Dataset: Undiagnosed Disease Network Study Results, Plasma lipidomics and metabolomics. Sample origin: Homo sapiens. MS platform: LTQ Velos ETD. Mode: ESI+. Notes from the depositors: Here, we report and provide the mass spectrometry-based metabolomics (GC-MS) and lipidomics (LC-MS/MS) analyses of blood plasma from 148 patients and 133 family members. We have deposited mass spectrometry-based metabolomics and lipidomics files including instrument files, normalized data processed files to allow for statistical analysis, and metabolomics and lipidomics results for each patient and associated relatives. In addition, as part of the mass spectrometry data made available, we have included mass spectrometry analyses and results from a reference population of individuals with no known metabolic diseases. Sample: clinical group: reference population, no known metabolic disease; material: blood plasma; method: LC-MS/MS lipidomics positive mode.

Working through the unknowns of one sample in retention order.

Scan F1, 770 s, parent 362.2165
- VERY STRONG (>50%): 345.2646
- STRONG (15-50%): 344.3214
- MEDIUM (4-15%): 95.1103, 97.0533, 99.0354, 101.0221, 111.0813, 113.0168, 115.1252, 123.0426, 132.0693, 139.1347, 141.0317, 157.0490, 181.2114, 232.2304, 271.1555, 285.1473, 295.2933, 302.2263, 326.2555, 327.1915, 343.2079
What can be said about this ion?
Composition C17H32NO7+; not identified further. A better scan would help confirm this.

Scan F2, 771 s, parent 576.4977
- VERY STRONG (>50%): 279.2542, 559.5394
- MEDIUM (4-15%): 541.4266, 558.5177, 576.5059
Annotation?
Tentative composition C36H66NO4+. A better scan would help confirm this. Some main peaks are unassigned, so the spectrum may be mixed.

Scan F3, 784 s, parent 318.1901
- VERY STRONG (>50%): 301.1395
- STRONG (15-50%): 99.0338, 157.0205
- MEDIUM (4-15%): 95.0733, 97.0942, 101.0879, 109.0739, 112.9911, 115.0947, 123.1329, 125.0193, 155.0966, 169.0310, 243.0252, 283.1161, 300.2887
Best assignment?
Composition C15H28NO6+; not identified further. A better scan would help confirm this. Some main peaks are unassigned, so the spectrum may be mixed.

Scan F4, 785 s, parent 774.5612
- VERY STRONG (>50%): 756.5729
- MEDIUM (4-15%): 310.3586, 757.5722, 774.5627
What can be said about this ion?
Tentative composition C42H81NO9P+. A better scan would help confirm this. Some main peaks are unassigned, so the spectrum may be mixed.

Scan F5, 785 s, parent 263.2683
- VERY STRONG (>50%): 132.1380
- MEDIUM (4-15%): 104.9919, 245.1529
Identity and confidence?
Tentative composition C14H35N2O2+.
Peak formulas, by exact mass: 132.1380 = C7H18NO+ (C7H17NO lost)

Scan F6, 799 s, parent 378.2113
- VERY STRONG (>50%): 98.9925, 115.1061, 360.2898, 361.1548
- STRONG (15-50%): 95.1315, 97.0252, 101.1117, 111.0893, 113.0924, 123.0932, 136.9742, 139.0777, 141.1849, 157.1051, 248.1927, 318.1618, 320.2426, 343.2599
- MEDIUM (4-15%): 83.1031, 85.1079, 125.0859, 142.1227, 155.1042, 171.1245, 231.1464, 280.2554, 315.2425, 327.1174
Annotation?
Low-mass fragments fit 142.1227 C8H16NO+. No formula scored well. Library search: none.

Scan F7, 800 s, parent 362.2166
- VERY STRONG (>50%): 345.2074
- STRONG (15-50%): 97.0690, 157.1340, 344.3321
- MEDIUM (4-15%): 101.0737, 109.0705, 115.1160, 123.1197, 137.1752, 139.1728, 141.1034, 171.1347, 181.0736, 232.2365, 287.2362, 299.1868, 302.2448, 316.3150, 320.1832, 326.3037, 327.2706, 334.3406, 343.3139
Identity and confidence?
Composition C17H32NO7+; not identified further. A better scan would help confirm this.

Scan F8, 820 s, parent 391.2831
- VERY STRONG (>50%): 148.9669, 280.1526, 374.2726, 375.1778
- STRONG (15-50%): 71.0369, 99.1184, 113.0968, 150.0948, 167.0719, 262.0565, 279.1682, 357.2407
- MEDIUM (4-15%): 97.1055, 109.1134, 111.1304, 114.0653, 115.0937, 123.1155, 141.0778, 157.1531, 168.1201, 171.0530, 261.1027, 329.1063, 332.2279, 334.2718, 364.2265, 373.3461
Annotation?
Tentative composition C24H39O4+. Some main peaks are unassigned, so the spectrum may be mixed.

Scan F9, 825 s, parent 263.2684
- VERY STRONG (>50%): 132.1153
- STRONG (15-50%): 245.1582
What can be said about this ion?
Tentative composition C14H35N2O2+. A better scan would help confirm this.

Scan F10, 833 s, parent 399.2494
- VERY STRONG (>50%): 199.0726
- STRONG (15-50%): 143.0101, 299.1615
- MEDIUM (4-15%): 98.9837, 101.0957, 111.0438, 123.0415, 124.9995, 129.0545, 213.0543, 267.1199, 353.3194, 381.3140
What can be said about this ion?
Likely Tri(butoxyethyl)phosphate, CCCCOCCOP(=O)(OCCOCCCC)OCCOCCCC (C18H39O7P, [M+H]+). Likely class: Organic phosphoric acids and derivatives.
Chance of each structure for C18H39O7P [M+H]+: Tri(butoxyethyl)phosphate, CCCCOCCOP(=O)(OCCOCCCC)OCCOCCCC, p=89%; none of these, p=11%
Peak formulas, by exact mass: 299.1615 = C12H28O6P+ (C6H12O lost); 199.0726 = C6H16O5P+; 143.0101 = C2H8O5P+; 129.0545 = C6H9O3+; 124.9995 = C2H6O4P+; 111.0438 = C6H7O2+; 101.0957 = C6H13O+; 98.9837 = H4O4P+

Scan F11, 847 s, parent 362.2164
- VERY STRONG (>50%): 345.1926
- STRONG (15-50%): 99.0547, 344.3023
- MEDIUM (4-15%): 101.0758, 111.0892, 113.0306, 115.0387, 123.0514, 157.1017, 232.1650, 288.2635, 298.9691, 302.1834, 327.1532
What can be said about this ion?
Composition C17H32NO7+; not identified further. A better scan would help confirm this.

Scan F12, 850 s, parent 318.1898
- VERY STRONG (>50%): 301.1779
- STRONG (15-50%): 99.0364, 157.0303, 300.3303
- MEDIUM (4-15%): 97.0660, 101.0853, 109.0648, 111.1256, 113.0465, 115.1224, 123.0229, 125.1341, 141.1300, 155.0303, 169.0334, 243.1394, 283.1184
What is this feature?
Composition C15H28NO6+; not identified further. A better scan would help confirm this. Some main peaks are unassigned, so the spectrum may be mixed.

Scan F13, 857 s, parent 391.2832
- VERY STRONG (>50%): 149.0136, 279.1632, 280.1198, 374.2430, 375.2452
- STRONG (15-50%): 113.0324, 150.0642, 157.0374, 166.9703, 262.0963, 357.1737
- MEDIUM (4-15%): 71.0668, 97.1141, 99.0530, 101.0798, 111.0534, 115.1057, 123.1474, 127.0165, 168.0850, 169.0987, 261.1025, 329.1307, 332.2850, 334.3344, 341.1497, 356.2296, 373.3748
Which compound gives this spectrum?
Composition C24H39O4+; not identified further. A better scan would help confirm this. Some main peaks are unassigned, so the spectrum may be mixed.

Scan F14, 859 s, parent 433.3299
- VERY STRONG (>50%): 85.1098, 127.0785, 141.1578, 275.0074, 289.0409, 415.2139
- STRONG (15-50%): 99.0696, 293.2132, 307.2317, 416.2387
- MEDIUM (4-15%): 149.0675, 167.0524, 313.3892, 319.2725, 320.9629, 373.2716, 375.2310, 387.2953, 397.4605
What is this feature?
Tentative composition C27H45O4+. Some main peaks are unassigned, so the spectrum may be mixed.

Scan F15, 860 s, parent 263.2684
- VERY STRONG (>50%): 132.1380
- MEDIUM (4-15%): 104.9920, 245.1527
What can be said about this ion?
Tentative composition C14H35N2O2+.
Peak formulas, by exact mass: 132.1380 = C7H18NO+ (C7H17NO lost)

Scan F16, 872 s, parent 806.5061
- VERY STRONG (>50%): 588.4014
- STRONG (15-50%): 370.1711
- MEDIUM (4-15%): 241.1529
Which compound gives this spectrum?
Likely formula C48H69N3O6 ([M+Na]+, ion C48H69N3NaO6+). Likely class: Benzene and substituted derivatives. A better scan would help confirm this.
Chance of each structure for C48H69N3O6 [M+Na]+: Irganox 3114, CC(C)(C)c1cc(Cn2c(=O)n(Cc3cc(C(C)(C)C)c(O)c(C(C)(C)C)c3)c(=O)n(Cc3cc(C(C)(C)C)c(O)c(C(C)(C)C)c3)c2=O)cc(C(C)(C)C)c1O, p=30%; none of these, p=70%
Peak formulas, by exact mass: 370.1711 = C29H22+•

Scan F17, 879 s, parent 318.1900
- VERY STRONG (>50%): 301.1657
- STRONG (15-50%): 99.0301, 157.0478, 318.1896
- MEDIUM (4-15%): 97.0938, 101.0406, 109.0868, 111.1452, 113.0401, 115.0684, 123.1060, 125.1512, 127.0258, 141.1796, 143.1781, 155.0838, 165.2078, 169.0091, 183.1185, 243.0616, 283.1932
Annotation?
Composition C15H28NO6+; not identified further. A better scan would help confirm this.

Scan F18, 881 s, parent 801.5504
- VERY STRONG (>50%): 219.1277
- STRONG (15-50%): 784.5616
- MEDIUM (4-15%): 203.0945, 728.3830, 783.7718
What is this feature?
Tentative composition C48H73N4O6+. A better scan would help confirm this. Some main peaks are unassigned, so the spectrum may be mixed.

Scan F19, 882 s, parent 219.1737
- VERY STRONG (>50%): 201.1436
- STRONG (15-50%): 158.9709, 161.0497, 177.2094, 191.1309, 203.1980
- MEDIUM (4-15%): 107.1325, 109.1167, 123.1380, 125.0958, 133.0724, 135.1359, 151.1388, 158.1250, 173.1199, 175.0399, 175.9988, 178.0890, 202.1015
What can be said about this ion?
Tentative composition C15H23O+. A better scan would help confirm this.
